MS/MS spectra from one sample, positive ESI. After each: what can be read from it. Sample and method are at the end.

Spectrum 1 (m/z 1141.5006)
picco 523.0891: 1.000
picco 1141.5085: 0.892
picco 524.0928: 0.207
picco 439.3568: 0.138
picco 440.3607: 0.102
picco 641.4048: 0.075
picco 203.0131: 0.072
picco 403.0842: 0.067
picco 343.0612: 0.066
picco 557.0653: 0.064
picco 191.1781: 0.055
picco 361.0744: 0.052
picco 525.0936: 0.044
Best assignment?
Ion formula probably C53H82NaO25+. Some main peaks are unassigned, so the spectrum may be mixed. Retention time: 5.2 min.

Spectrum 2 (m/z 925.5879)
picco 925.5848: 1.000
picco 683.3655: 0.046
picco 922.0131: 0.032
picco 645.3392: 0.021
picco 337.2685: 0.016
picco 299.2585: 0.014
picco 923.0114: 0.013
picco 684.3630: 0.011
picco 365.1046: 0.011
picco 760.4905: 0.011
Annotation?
Ion formula probably C49H86N2O12P+. Another ion of the same compound would help confirm this. Retention time: 10.3 min.
Peaks: 645.3392 = C32H54O11P+ | 925.5848 = C49H86N2O12P+ precursor

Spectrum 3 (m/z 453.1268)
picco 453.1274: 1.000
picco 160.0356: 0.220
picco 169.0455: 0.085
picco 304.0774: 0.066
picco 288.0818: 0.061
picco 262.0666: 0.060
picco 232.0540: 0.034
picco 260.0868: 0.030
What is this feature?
Tentative formulas, best first: C16H26N2O11P+ (score 0.14, explains 100%). Retention time: 3.9 min.

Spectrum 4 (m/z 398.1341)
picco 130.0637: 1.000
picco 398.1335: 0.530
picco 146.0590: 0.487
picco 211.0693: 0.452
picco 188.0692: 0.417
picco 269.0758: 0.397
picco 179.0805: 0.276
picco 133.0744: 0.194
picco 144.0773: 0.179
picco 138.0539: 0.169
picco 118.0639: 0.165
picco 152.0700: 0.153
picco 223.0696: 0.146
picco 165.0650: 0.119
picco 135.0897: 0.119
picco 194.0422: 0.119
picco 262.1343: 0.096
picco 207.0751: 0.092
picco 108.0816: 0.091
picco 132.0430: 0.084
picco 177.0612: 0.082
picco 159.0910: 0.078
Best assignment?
Ion formula probably C20H20N3O6+. Retention time: 3.3 min.
Peaks: 108.0816 = C7H10N+ | 118.0639 = C8H8N+ | 130.0637 = C9H8N+ | 132.0430 = C8H6NO+ | 133.0744 = C8H9N2+ | 135.0897 = C8H11N2+ | 138.0539 = C7H8NO2+ | 146.0590 = C9H8NO+ | 152.0700 = C8H10NO2+ | 159.0910 = C10H11N2+ | 165.0650 = C8H9N2O2+ | 179.0805 = C9H11N2O2+ | 188.0692 = C11H10NO2+ | 194.0422 = C9H8NO4+ | 207.0751 = C10H11N2O3+ | 211.0693 = C9H11N2O4+ | 223.0696 = C10H11N2O4+ | 269.0758 = C11H13N2O6+ | 398.1335 = C20H20N3O6+ precursor
Candidates for C20H19N3O6 [M+H]+, with the chance of each: O=C(O)C1=NC(C(=O)O)CC(C=CNC(Cc2c[nH]c3ccccc23)C(=O)O)=C1 0.22 | O=C(O)C1=CC(=CC=NC(Cc2c[nH]c3ccccc23)C(=O)O)CC(C(=O)O)N1 0.16 | not listed 0.62

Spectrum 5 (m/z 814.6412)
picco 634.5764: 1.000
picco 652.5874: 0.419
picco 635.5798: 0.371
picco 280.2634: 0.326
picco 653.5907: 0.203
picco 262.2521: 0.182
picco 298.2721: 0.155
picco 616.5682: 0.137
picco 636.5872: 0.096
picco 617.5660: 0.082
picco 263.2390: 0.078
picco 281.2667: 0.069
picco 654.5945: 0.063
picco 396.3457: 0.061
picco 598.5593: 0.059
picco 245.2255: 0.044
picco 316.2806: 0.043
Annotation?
Tentatively the lipid HexCer 40:2;O4 (C46H87NO10, [M+H]+). Retention time: 10.7 min.
Peaks: 245.2255 = C18H29+ | 262.2521 = C18H32N+ | 280.2634 = C18H34NO+ | 298.2721 = C18H36NO2+ | 316.2806 = C18H38NO3+ | 396.3457 = C24H46NO3+ | 616.5682 = C40H74NO3+ | 634.5764 = C40H76NO4+ | 636.5872 = C40H78NO4+ | 652.5874 = C40H78NO5+

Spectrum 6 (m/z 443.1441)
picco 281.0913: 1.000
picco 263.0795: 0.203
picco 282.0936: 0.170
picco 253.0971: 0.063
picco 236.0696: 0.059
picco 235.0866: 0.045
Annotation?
Likely formula C22H22N2O8 ([M+H]+, ion C22H23N2O8+). Retention time: 4.2 min.
Peaks: 235.0866 = C15H11N2O+ | 236.0696 = C15H10NO2+ | 263.0795 = C16H11N2O2+ | 281.0913 = C16H13N2O3+

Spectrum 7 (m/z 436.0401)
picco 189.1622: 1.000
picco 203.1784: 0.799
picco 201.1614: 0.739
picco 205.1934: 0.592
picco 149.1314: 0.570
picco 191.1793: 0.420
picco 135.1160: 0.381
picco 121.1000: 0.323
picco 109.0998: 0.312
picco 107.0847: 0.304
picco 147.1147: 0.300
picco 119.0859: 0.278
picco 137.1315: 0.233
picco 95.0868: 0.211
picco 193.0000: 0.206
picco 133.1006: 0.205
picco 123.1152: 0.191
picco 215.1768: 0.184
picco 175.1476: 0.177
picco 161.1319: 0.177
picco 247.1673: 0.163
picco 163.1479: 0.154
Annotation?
Low-mass fragments fit 163.1479 C12H19+, 161.1319 C12H17+, 135.1160 C10H15+, 133.1006 C10H13+. Retention time: 6.5 min.

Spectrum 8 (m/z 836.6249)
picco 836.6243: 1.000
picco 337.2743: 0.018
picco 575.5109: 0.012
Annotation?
[M+Na]+ of HexCer 40:2;O4, C46H87NO10. Another ion of the same compound would help confirm this. Retention time: 10.7 min.

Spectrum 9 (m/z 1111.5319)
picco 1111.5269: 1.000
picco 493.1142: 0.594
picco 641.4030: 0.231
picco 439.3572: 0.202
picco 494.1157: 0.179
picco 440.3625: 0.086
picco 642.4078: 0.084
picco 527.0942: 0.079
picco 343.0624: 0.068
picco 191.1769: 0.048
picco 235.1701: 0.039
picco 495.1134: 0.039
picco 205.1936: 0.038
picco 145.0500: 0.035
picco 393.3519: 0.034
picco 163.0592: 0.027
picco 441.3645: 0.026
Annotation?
Likely formula C53H84O23 ([M+Na]+, ion C53H84NaO23+). Likely class: Prenol lipids. Retention time: 5.3 min.
Peaks: 145.0500 = C6H9O4+ | 163.0592 = C6H11O5+ | 205.1936 = C15H25+ | 393.3519 = C29H45+ | 439.3572 = C30H47O2+ | 1111.5269 = C53H84NaO23+ precursor
Candidates for C53H84O23 [M+Na]+, with the chance of each: CC1(C)CCC2(C(=O)OC3OC(CO)C(O)C(O)C3O)CCC3(C)C(=CCC4C5(C)CCC(OC6OC(C(=O)O)C(O)C(OC7OC(CO)C(O)C(O)C7O)C6OC6OC(CO)C(O)C6O)C(C)(C)C5CCC43C)C2C1 0.14 | CC1(C)CCC2(C(=O)OC3OC(CO)C(O)C(O)C3O)CCC3(C)C(=CCC4C5(C)CCC(OC6OC(C(=O)O)C(O)C(OC7OCC(O)C(O)C7O)C6OC6OC(CO)C(O)C(O)C6O)C(C)(C)C5CCC43C)C2C1 0.08 | CC1(C)CCC2(C(=O)OC3OC(CO)C(O)C(O)C3O)CCC3(C)C(=CCC4C5(C)CCC(OC6OC(C(=O)O)C(O)C(O)C6OC6OC(CO)C(O)C(O)C6OC6OCC(O)C(O)C6O)C(C)(C)C5CCC43C)C2C1 0.06 | Kalopanax-Saponin F, CC1(C)CCC2(C(=O)OC3OC(CO)C(O)C(O)C3O)CCC3(C)C(=CCC4C5(C)CCC(OC6OC(C(=O)O)C(O)C(OC7OC(CO)C(O)C(O)C7O)C6OC6OCC(O)C(O)C6O)C(C)(C)C5CCC43C)C2C1 0.06 | Stipuleanoside r2, CC1(C)CCC2(C(=O)OC3OC(CO)C(O)C(O)C3O)CCC3(C)C(=CCC4C5(C)CCC(OC6OC(C(=O)O)C(OC7OC(CO)C(O)C7O)C(OC7OC(CO)C(O)C(O)C7O)C6O)C(C)(C)C5CCC43C)C2C1 0.04 | not listed 0.62

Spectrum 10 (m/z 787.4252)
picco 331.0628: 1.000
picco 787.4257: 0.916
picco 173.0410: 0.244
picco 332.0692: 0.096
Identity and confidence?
Likely Momordin Ic, CC1(C)CCC2(C(=O)O)CCC3(C)C(=CCC4C5(C)CCC(OC6OC(C(=O)O)C(O)C(OC7OCC(O)C(O)C7O)C6O)C(C)(C)C5CCC43C)C2C1 or a close isomer (C41H64O13, [M+Na]+). Likely class: Prenol lipids. Retention time: 6.4 min.
Peaks: 173.0410 = C5H10NaO5+ | 787.4257 = C41H64NaO13+ precursor
Candidates for C41H64O13 [M+Na]+, with the chance of each: Momordin Ic, CC1(C)CCC2(C(=O)O)CCC3(C)C(=CCC4C5(C)CCC(OC6OC(C(=O)O)C(O)C(OC7OCC(O)C(O)C7O)C6O)C(C)(C)C5CCC43C)C2C1 0.48 | Narcissiflorine, CC1(C)CCC2(C(=O)O)CCC3(C)C(=CCC4C5(C)CCC(OC6OC(C(=O)O)C(OC7OC(CO)C(O)C7O)C(O)C6O)C(C)(C)C5CCC43C)C2C1 0.26 | not listed 0.26

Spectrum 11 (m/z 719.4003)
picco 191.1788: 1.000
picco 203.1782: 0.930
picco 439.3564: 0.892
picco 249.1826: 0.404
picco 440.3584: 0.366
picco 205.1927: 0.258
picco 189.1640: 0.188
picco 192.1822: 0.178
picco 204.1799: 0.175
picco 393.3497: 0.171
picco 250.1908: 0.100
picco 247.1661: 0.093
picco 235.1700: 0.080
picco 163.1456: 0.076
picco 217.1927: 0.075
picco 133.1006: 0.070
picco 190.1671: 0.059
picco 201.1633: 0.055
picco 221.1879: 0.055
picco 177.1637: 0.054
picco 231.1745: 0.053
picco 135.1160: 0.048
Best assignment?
Likely formula C39H58O12 ([M+H]+, ion C39H59O12+). Retention time: 5.5 min.
Peaks: 133.1006 = C10H13+ | 135.1160 = C10H15+ | 163.1456 = C12H19+ | 177.1637 = C13H21+ | 189.1640 = C14H21+ | 191.1788 = C14H23+ | 201.1633 = C15H21+ | 203.1782 = C15H23+ | 205.1927 = C15H25+ | 217.1927 = C16H25+ | 221.1879 = C15H25O+ | 231.1745 = C16H23O+ | 235.1700 = C15H23O2+ | 247.1661 = C16H23O2+ | 249.1826 = C16H25O2+ | 393.3497 = C29H45+ | 439.3564 = C30H47O2+

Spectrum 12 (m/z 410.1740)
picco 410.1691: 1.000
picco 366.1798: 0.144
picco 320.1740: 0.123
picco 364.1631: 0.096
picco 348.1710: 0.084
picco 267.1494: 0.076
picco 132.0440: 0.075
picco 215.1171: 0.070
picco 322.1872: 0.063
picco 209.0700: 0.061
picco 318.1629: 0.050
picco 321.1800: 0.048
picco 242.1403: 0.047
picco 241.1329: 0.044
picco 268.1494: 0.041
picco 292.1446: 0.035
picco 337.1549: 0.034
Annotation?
Tentative formulas, best first: C19H28N3O5S+ (score 0.17, explains 100%). Mass differences fit CO2 to 366.1798. Retention time: 4.6 min.

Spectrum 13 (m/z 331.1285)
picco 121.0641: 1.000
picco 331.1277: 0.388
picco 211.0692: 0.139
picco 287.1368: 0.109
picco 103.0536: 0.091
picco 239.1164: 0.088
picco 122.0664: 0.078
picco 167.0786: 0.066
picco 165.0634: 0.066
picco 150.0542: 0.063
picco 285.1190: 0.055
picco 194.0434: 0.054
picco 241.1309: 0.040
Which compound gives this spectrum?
[M+H]+ of C17H18N2O5, probably Miraxanthin-III, O=C(O)C1=CC(=CC=NCCc2ccc(O)cc2)CC(C(=O)O)N1. Likely class: Carboxylic acids and derivatives. Retention time: 2.4 min.
Peaks: 103.0536 = C8H7+ | 121.0641 = C8H9O+ | 150.0542 = C8H8NO2+ | 165.0634 = C8H9N2O2+ | 194.0434 = C9H8NO4+ | 211.0692 = C9H11N2O4+ | 239.1164 = C15H15N2O+ | 241.1309 = C15H17N2O+ | 285.1190 = C16H17N2O3+ | 287.1368 = C16H19N2O3+ | 331.1277 = C17H19N2O5+ precursor
Candidates for C17H18N2O5 [M+H]+, with the chance of each: Miraxanthin-III, O=C(O)C1=CC(=CC=NCCc2ccc(O)cc2)CC(C(=O)O)N1 0.71 | not listed 0.29

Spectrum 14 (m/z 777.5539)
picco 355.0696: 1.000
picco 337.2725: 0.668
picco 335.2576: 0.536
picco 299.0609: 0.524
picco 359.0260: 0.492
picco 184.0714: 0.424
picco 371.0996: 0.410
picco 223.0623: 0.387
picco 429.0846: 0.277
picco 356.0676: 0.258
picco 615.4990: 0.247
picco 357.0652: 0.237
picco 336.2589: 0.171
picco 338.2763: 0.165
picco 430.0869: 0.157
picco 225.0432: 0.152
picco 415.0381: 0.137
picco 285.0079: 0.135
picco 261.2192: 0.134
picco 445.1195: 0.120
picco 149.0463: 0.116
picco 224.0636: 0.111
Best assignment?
Mass differences fit C6H10O5 to 615.4990. Retention time: 10.5 min.

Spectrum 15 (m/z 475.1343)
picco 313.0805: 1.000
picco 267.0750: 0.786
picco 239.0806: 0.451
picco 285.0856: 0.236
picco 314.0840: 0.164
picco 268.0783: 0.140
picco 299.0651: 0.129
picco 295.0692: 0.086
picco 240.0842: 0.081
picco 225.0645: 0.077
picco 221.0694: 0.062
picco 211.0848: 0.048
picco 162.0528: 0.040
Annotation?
Likely formula C22H22N2O10 ([M+H]+, ion C22H23N2O10+). Retention time: 3.5 min.
Peaks: 162.0528 = C9H8NO2+ | 211.0848 = C13H11N2O+ | 221.0694 = C14H9N2O+ | 225.0645 = C13H9N2O2+ | 239.0806 = C14H11N2O2+ | 267.0750 = C15H11N2O3+ | 285.0856 = C15H13N2O4+ | 295.0692 = C16H11N2O4+ | 299.0651 = C15H11N2O5+ | 313.0805 = C16H13N2O5+
Candidates for C22H22N2O10 [M+H]+, with the chance of each: O=C(O)c1cc(C=Cn2ccc3c(O)c(OC4OC(CO)C(O)C(O)C4O)c(O)cc32)ccn1 (in silico) 0.12 | O=C(O)c1cc(C=Cn2ccc3cc(OC4OC(CO)C(O)C(O)C4O)c(O)c(O)c32)ccn1 (in silico) 0.03 | not listed 0.85

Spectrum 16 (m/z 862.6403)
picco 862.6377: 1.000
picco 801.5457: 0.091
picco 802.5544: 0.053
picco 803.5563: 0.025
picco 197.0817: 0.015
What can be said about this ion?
Ion formula probably C48H89NNaO10+. Another ion of the same compound would help confirm this. Retention time: 10.8 min.

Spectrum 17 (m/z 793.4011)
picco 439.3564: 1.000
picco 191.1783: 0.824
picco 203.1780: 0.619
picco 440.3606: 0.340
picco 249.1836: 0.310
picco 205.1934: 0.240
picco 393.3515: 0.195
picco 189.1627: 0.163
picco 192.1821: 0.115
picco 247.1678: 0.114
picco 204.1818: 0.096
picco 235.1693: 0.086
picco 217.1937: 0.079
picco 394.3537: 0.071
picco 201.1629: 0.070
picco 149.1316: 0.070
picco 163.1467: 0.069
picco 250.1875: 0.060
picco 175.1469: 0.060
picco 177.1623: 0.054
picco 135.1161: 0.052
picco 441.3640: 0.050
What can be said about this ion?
Ion formula probably C41H61O15+. Retention time: 5.4 min.
Peaks: 135.1161 = C10H15+ | 149.1316 = C11H17+ | 163.1467 = C12H19+ | 175.1469 = C13H19+ | 177.1623 = C13H21+ | 189.1627 = C14H21+ | 191.1783 = C14H23+ | 201.1629 = C15H21+ | 203.1780 = C15H23+ | 205.1934 = C15H25+ | 217.1937 = C16H25+ | 235.1693 = C15H23O2+ | 247.1678 = C16H23O2+ | 249.1836 = C16H25O2+ | 393.3515 = C29H45+ | 439.3564 = C30H47O2+
Candidates for C41H60O15 [M+H]+, with the chance of each: Betavulgaroside II, CC1(C)CCC2(C(=O)O)CCC3(C)C(=CCC4C5(C)CCC(OC6OC(C(=O)O)C7OC(O)(C(=O)O)C(OCC(=O)O)OC7C6O)C(C)(C)C5CCC43C)C2C1 0.41 | not listed 0.59

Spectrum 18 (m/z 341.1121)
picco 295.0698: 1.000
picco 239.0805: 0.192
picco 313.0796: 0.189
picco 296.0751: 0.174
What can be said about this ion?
Likely formula C18H16N2O5 ([M+H]+, ion C18H17N2O5+). Retention time: 4.2 min.
Peaks: 239.0805 = C14H11N2O2+ | 295.0698 = C16H11N2O4+ | 313.0796 = C16H13N2O5+

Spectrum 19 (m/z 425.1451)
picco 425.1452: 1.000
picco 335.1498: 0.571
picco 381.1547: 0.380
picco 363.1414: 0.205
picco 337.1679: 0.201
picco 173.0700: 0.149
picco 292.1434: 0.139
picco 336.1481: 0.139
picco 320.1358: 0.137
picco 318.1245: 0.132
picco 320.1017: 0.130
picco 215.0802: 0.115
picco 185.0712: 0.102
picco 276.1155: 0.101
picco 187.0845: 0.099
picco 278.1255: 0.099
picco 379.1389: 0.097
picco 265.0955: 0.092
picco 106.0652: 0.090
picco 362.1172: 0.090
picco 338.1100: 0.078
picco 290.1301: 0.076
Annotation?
Ion formula probably C20H25O10+. Another ion of the same compound would help confirm this. Retention time: 3.3 min.

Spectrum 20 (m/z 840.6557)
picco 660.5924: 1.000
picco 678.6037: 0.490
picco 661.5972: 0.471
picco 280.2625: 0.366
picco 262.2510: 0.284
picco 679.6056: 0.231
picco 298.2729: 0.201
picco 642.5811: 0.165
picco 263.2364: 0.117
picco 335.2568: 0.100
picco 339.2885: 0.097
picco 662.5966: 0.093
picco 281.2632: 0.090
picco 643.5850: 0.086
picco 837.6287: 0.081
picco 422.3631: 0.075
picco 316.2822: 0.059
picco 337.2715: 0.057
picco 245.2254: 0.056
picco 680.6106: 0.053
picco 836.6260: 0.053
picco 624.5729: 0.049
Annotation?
Likely the lipid HexCer 42:3;O4 (C48H89NO10, [M+H]+). Retention time: 10.8 min.
Peaks: 245.2254 = C18H29+ | 262.2510 = C18H32N+ | 263.2364 = C18H31O+ | 280.2625 = C18H34NO+ | 298.2729 = C18H36NO2+ | 316.2822 = C18H38NO3+ | 335.2568 = C21H35O3+ | 337.2715 = C21H37O3+ | 339.2885 = C21H39O3+ | 422.3631 = C26H48NO3+ | 642.5811 = C42H76NO3+ | 643.5850 = C39H79O6+ | 660.5924 = C42H78NO4+ | 678.6037 = C42H80NO5+

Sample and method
Source given for the study: food metagenome
Acquired on: maXis
Sample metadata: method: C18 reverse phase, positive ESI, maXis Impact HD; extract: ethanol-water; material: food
Dataset: GFOP - Food - Plate1-26;28
MassIVE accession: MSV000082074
